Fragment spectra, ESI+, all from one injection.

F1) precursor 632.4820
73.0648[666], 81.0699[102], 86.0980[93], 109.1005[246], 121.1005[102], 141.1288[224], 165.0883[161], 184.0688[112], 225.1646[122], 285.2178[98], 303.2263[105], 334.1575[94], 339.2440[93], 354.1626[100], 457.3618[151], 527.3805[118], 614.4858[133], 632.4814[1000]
Low-mass fragments fit 121.1005 C9H13+, 109.1005 C8H13+, 81.0699 C6H9+, 73.0648 C4H9O+. Formula: undetermined. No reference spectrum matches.

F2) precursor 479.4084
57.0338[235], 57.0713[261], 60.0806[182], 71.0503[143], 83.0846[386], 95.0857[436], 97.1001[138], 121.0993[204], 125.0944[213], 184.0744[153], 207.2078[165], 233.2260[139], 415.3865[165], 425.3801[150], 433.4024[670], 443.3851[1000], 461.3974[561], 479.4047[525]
Losses from the precursor: H2O to 461.3974, CH2O2 to 433.4024. Low-mass fragments fit 95.0857 C7H11+, 83.0846 C6H11+, 60.0806 C3H10N+, 57.0338 C3H5O+. Formula: undetermined. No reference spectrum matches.

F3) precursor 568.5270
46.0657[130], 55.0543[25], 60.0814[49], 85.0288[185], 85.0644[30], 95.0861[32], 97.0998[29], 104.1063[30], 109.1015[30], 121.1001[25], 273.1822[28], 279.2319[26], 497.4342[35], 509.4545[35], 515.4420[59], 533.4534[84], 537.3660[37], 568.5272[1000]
Best ion formula, uncertain: C35H70NO4+. A better scan would help confirm this.
Peak formulas, by exact mass: m/z 568.5272 C35H70NO4+ precursor | m/z 509.4545 C32H61O4+ | m/z 279.2319 C18H31O2+ | m/z 121.1001 C9H13+ | m/z 109.1015 C8H13+ | m/z 104.1063 C5H14NO+ | m/z 95.0861 C7H11+ | m/z 85.0644 C5H9O+ | m/z 85.0288 C4H5O2+ | m/z 60.0814 C3H10N+ | m/z 55.0543 C4H7+ | m/z 46.0657 C2H8N+

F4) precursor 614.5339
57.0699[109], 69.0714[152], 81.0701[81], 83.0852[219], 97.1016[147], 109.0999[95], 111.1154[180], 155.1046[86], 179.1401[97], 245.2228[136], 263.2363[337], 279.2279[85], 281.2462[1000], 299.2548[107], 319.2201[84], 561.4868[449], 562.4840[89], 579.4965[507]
Losses from the precursor: H2O + NH3 to 579.4965. Tentative formulas, best first: C36H72NO6+, score 0.79. Top candidate: [M+NH4]+ of C36H68O6. Under C36H72NO6+: peaks explained: 579.4965 C36H67O5+, 562.4840 C35H64NO4+, 561.4868 C36H65O4+, 281.2462 C18H33O2+, 263.2363 C18H31O+, 97.1016 C7H13+, 83.0852 C6H11+, 81.0701 C6H9+, 57.0699 C4H9+. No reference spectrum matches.

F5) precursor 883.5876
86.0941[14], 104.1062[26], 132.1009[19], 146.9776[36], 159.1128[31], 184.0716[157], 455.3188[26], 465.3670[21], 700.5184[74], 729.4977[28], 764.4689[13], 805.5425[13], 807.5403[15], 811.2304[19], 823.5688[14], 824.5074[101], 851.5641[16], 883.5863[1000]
Low-mass fragments fit 159.1128 C7H15N2O2+, 104.1062 C5H14NO+. Commonly read as 104.1062 (choline), though other structures fit. Formula: undetermined. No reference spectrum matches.

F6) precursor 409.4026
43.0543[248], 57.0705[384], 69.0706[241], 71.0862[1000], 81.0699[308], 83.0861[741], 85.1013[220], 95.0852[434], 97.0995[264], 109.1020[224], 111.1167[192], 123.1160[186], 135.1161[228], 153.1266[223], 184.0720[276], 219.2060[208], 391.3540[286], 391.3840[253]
Tentatively the lipid FA 27:1 (C27H52O2, [M+H]+).
Peak formulas, by exact mass: m/z 153.1266 C10H17O+ | m/z 135.1161 C10H15+ | m/z 123.1160 C9H15+ | m/z 111.1167 C8H15+ | m/z 109.1020 C8H13+ | m/z 95.0852 C7H11+ | m/z 85.1013 C6H13+ | m/z 83.0861 C6H11+ | m/z 81.0699 C6H9+ | m/z 71.0862 C5H11+ | m/z 69.0706 C5H9+ | m/z 57.0705 C4H9+ | m/z 43.0543 C3H7+

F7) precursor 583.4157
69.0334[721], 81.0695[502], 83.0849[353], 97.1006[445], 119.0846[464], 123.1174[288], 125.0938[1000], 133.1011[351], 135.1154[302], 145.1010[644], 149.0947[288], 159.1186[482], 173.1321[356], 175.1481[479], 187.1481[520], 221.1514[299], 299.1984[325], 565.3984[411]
Low-mass fragments fit 173.1321 C13H17+, 145.1010 C11H13+, 133.1011 C10H13+, 123.1174 C9H15+, 119.0846 C9H11+, 97.1006 C7H13+, 83.0849 C6H11+, 81.0695 C6H9+, 69.0334 C4H5O+. Formula: undetermined. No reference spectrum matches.

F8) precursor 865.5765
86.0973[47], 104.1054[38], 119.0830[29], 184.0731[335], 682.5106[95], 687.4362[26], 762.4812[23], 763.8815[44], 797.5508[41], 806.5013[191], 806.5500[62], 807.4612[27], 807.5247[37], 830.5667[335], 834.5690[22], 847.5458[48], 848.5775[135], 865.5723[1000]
Losses from the precursor: C3H9N to 806.5013. Formula: undetermined. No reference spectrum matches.

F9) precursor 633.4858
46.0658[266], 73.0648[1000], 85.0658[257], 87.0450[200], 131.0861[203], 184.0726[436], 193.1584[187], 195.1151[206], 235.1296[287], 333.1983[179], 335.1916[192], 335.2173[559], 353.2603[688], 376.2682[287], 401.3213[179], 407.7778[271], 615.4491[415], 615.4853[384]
Low-mass fragments fit 131.0861 C10H11+, 73.0648 C4H9O+, 46.0658 C2H8N+. Formula: undetermined. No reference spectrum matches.

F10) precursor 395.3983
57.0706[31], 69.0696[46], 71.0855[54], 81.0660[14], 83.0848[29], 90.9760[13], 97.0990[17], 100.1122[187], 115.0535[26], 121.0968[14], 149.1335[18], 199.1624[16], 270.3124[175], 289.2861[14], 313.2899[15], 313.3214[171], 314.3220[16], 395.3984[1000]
Best ion formula, uncertain: C25H51N2O+. A better scan would help confirm this.
Peak formulas, by exact mass: m/z 395.3984 C25H51N2O+ precursor | m/z 313.3214 C19H41N2O+ | m/z 100.1122 C6H14N+ | m/z 83.0848 C6H11+ | m/z 71.0855 C5H11+ | m/z 69.0696 C5H9+ | m/z 57.0706 C4H9+

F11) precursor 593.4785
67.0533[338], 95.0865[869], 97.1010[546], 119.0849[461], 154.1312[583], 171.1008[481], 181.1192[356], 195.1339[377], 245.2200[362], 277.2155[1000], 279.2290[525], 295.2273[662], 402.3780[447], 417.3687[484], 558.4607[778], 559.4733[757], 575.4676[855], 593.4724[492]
Losses from the precursor: H2O to 575.4676. Low-mass fragments fit 119.0849 C9H11+, 97.1010 C7H13+, 67.0533 C5H7+. Formula: undetermined. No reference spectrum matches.

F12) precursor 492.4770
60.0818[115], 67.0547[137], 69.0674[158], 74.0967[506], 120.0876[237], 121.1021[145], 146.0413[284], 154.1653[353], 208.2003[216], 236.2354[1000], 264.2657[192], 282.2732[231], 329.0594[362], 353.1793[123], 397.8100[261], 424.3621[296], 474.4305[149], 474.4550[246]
Best ion formula, uncertain: C32H62NO2+. Some main peaks are unassigned, so the spectrum may be mixed.

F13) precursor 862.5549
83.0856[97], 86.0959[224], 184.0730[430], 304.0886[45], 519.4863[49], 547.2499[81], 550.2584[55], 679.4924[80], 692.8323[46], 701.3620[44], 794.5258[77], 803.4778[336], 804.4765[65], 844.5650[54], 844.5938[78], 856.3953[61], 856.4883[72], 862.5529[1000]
Best ion formula, uncertain: C48H81NO10P+.
Peak formulas, by exact mass: m/z 862.5529 C48H81NO10P+ precursor | m/z 804.4765 C44H71NO10P+ | m/z 550.2584 C28H41NO8P+ | m/z 184.0730 C5H15NO4P+ | m/z 86.0959 C5H12N+ | m/z 83.0856 C6H11+

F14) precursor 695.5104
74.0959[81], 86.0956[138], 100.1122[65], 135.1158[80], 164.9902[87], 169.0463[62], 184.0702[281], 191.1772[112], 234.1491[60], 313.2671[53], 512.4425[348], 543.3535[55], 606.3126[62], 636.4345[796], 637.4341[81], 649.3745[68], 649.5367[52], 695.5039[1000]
Low-mass fragments fit 100.1122 C6H14N+, 86.0956 C5H12N+, 74.0959 C4H12N+. Commonly read as 86.0956 (leucine or isoleucine immonium), though other structures fit. Formula: undetermined. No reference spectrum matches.

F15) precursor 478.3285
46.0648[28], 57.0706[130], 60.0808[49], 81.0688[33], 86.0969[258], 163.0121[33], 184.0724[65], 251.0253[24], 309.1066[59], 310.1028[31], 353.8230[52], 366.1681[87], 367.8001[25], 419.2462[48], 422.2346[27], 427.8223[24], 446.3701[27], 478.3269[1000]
Tentatively the lipid LPC 16:0 (C24H50NO7P, [M+H-H2O]+).
Peak formulas, by exact mass: m/z 478.3269 C24H49NO6P+ precursor | m/z 184.0724 C5H15NO4P+ | m/z 86.0969 C5H12N+ | m/z 81.0688 C6H9+ | m/z 60.0808 C3H10N+ | m/z 57.0706 C4H9+ | m/z 46.0648 C2H8N+

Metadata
Species: Homo sapiens
MS platform: 6545 Q-TOF LC/MS
Title: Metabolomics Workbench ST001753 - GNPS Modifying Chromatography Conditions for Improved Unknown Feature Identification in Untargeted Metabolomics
